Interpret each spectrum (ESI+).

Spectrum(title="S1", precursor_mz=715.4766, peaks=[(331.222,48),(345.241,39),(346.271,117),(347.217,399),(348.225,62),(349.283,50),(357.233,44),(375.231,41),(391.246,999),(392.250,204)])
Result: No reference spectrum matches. Tentative formulas, best first: C37H67N2O11+ 0.10. Elutes at 8.4 min.

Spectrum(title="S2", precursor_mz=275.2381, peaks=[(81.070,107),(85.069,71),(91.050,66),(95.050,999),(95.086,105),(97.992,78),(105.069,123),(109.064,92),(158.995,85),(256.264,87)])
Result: Ion formula probably C19H31O+. Elutes at 10.1 min.
Fragment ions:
  105.069 C8H9+
  95.086 C7H11+
  95.050 C6H7O+
  81.070 C6H9+

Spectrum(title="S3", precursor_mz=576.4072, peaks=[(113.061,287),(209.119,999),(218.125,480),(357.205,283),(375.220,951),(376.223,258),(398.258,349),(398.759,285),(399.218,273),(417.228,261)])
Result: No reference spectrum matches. No formula scored well. Elutes at 10.4 min.

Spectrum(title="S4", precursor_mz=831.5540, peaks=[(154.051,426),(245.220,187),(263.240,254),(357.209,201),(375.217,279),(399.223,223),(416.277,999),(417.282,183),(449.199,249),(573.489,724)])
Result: C50H75N2O8+; most likely C25H37NO4 as [2M+H]+. No structure assigned. This ion alone may not settle the call. Elutes at 10.5 min.
Fragment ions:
  573.489 C37H65O4+
  449.199 C33H25N2+
  375.217 C22H31O5+
  357.209 C25H27NO+•

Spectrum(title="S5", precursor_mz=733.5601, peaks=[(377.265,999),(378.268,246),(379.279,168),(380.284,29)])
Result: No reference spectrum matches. Tentative formulas, best first: C39H77N2O10+ 0.12. Elutes at 10.8 min.

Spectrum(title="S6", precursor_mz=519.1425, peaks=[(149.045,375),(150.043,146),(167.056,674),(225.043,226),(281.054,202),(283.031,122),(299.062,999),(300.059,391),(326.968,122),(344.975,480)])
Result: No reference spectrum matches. No formula scored well. Elutes at 11.8 min.

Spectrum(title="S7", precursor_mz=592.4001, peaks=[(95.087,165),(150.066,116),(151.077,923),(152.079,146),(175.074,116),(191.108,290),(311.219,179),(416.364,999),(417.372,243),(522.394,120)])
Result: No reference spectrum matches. No formula scored well. Losses from the precursor: C6H8O6 to 416.364. Elutes at 13.2 min.

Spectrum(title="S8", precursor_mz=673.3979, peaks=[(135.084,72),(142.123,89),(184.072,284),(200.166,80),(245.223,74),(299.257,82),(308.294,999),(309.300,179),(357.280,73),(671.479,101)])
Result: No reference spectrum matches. No formula scored well. Low-mass fragments fit 142.123 C8H16NO+. Elutes at 14.3 min.

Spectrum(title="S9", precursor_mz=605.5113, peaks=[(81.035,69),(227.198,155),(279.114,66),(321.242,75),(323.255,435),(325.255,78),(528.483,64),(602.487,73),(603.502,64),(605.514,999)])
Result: Ion formula probably C36H70NaO5+. This ion alone may not settle the call. Elutes at 16.4 min.

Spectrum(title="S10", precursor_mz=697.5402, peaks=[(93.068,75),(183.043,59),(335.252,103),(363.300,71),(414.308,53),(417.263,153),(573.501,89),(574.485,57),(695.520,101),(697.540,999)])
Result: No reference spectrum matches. No formula scored well. Elutes at 16.4 min.

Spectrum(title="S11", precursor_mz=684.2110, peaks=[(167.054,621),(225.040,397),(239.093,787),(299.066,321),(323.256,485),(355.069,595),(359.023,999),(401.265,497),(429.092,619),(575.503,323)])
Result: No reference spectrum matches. No formula scored well. Elutes at 16.9 min.

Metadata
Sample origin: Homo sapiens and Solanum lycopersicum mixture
MS platform: maXis
Run details: material: mixture of human serum (NIST SRM 1950), human fecal extracts and tomato seedling extract; extract: 70/30 methanol/water, SPE Oasis HLB; serum percent: 25
Study: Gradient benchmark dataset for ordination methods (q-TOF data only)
